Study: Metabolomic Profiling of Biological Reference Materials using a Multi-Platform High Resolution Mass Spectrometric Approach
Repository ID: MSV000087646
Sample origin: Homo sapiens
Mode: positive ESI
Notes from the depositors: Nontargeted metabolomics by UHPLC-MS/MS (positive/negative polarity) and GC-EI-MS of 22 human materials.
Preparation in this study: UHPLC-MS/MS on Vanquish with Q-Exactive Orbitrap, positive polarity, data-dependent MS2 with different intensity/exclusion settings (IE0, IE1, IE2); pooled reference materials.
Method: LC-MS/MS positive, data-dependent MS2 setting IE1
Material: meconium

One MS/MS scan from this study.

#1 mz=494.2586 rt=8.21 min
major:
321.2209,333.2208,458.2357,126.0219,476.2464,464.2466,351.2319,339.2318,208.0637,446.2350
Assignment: Best ion formula, uncertain: C21H37N5NaO7+. Another ion of the same compound would help confirm this.
